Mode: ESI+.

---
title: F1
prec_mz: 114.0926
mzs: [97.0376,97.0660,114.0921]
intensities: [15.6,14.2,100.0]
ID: Composition C6H12NO+; not identified further. This scan alone may not settle the call. It comes off at 1.0 min.

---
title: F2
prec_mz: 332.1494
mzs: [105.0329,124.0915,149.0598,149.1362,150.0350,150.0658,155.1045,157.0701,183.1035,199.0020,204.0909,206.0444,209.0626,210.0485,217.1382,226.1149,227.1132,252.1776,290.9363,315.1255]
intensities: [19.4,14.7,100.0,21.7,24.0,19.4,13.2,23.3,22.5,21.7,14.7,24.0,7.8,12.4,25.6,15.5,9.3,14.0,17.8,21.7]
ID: Best ion formula, uncertain: C18H22NO5+. This scan alone may not settle the call. It comes off at 1.1 min.

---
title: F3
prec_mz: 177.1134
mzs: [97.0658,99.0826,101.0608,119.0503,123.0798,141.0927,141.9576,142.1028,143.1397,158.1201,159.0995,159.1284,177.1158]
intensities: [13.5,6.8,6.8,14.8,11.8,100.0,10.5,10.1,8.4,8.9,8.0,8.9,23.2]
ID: Likely formula C8H16O4 ([M+H]+, ion C8H17O4+). This scan alone may not settle the call. Estimated probability 0.87. It comes off at 1.0 min.
Assigned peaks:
  97.0658 C6H9O+ loss of C2H8O3
  101.0608 C5H9O2+ loss of C3H8O2
  123.0798 C8H11O+ loss of 3 H2O
  141.0927 C8H13O2+ loss of 2 H2O

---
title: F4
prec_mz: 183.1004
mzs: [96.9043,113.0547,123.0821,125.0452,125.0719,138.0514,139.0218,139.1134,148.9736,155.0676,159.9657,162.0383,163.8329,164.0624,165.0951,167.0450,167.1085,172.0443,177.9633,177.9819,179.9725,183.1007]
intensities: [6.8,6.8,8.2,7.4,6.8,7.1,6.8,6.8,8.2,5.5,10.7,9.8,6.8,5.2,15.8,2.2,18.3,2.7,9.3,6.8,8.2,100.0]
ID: Best ion formula, uncertain: C10H15O3+. This scan alone may not settle the call. It comes off at 1.2 min.

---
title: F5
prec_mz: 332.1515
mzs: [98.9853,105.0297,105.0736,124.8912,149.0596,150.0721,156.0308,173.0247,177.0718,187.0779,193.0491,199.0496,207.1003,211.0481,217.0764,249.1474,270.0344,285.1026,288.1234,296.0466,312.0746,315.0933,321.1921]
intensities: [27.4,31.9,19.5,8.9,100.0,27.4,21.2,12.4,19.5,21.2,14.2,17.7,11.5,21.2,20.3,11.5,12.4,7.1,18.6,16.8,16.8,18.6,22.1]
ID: Best ion formula, uncertain: C18H22NO5+. This scan alone may not settle the call. Estimated probability 0.89. It comes off at 1.1 min.
Assigned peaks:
  149.0596 C9H9O2+
  156.0308 C6H6NO4+
  177.0718 C14H9+
  193.0491 C10H9O4+
  207.1003 C12H15O3+
  249.1474 C15H21O3+ loss of C3HNO2
  288.1234 C16H18NO4+ loss of C2H4O

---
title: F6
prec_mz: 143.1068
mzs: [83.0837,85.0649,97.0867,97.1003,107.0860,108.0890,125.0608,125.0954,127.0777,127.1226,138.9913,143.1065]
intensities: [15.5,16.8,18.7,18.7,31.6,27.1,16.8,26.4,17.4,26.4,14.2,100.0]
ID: Likely formula C8H14O2 ([M+H]+, ion C8H15O2+). It comes off at 1.2 min.

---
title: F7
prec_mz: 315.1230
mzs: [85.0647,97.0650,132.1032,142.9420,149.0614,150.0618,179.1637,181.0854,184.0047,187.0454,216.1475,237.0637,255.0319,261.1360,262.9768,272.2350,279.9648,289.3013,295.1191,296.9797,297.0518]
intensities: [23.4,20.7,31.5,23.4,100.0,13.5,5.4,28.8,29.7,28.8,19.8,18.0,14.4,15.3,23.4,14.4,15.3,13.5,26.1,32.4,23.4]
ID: Best ion formula, uncertain: C18H19O5+. This scan alone may not settle the call. Much of the strong signal is not assigned to this ion. It comes off at 1.1 min.

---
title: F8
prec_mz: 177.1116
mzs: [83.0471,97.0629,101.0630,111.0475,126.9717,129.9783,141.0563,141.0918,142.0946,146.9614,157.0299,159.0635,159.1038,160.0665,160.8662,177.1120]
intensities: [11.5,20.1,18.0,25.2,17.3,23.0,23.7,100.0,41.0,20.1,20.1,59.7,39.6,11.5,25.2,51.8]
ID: Best ion formula, uncertain: C8H17O4+. Much of the strong signal is not assigned to this ion. It comes off at 0.9 min.

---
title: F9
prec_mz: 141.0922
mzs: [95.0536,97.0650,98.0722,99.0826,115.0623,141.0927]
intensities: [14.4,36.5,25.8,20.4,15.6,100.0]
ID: Composition C8H13O2+; not identified further. This scan alone may not settle the call. Estimated probability 0.94. It comes off at 1.0 min.
Assigned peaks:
  97.0650 C6H9O+ loss of C2H4O
  141.0927 C8H13O2+ (precursor)

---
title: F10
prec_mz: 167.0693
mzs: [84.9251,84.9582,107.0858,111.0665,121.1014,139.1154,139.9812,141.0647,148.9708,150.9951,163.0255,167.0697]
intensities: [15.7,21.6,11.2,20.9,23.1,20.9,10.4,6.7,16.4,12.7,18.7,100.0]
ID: Best ion formula, uncertain: C7H12NaO3+. This ion alone may not settle the call. Much of the strong signal is not assigned to this ion. It comes off at 0.9 min.

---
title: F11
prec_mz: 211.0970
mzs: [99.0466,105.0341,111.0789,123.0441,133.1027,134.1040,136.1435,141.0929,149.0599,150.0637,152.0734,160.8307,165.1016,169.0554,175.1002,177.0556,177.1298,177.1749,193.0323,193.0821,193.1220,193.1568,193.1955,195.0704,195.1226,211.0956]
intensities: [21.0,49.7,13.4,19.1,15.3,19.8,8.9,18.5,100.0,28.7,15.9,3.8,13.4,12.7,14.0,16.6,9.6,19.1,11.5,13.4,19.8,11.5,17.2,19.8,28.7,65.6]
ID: Best ion formula, uncertain: C11H15O4+. It comes off at 0.9 min.

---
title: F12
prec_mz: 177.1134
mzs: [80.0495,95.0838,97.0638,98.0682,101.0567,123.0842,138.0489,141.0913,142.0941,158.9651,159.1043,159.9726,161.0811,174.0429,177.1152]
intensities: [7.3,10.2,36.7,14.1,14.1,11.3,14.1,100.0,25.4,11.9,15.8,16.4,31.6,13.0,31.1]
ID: Likely formula C8H16O4 ([M+H]+, ion C8H17O4+). This scan alone may not settle the call. Estimated probability 0.90. It comes off at 1.0 min.
Candidates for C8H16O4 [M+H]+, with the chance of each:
  CC(O)C1(O)CCC(O)OC1C (in silico): 0.07
  2,3-Dihydropyrenophorolic acid, CC(O)CCC(O)CCC(=O)O: 0.04
  not listed: 0.89
Assigned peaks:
  95.0838 C7H11+ loss of CH6O4
  97.0638 C6H9O+ loss of C2H8O3
  141.0913 C8H13O2+ loss of 2 H2O
  161.0811 C7H13O4+ loss of CH4

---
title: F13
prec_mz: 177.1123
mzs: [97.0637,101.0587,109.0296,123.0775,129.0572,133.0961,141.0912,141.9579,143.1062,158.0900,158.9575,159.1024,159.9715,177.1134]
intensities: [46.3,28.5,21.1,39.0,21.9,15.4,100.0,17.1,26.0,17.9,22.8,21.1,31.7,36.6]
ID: Likely formula C8H16O4 ([M+H]+, ion C8H17O4+). It comes off at 1.1 min.

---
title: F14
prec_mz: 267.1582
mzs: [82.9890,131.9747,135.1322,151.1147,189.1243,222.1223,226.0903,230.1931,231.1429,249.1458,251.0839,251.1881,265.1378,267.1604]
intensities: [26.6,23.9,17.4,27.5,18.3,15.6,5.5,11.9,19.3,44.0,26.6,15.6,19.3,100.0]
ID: [M+H]+ of C15H22O4, probably CC1=COC2OC3(C)CCC4C(C)CCC1C24OO3. It comes off at 0.9 min.

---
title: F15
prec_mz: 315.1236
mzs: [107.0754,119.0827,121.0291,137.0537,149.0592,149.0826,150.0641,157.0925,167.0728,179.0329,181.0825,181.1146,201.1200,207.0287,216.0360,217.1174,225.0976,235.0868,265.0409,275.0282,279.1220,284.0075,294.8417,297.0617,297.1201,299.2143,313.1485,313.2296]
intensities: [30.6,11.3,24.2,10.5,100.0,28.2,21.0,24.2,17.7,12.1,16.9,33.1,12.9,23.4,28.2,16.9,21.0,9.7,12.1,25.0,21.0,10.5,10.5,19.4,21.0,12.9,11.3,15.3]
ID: Best ion formula, uncertain: C18H19O5+. This scan alone may not settle the call. Much of the strong signal is not assigned to this ion. It comes off at 1.1 min.

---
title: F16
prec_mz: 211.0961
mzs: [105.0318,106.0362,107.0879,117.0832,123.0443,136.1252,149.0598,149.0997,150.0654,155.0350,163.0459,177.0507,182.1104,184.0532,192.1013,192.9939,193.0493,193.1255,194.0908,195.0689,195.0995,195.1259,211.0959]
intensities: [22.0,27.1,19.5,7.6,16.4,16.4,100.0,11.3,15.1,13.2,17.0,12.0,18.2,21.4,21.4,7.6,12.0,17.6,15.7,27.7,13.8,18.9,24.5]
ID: Composition C11H15O4+; not identified further. This scan alone may not settle the call. Much of the strong signal is not assigned to this ion. It comes off at 0.9 min.

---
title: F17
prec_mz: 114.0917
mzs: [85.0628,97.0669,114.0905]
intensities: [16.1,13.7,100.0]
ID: Composition C6H12NO+; not identified further. This scan alone may not settle the call. It comes off at 0.9 min.

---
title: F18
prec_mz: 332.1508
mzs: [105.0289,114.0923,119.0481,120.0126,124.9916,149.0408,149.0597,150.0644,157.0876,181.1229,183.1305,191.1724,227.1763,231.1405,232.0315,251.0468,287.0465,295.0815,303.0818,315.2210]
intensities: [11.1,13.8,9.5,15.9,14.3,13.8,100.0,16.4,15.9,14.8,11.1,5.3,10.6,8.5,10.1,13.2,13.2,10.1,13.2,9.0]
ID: Composition C18H22NO5+; not identified further. This scan alone may not settle the call. It comes off at 1.0 min.

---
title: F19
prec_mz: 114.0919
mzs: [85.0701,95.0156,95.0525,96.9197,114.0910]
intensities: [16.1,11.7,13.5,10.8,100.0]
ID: Composition C6H12NO+; not identified further. This scan alone may not settle the call. It comes off at 0.9 min.

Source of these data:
Instrument: maXis
This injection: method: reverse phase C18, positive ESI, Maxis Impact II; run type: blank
Title: Lululemon clothes study
Keywords: clothes, beauty
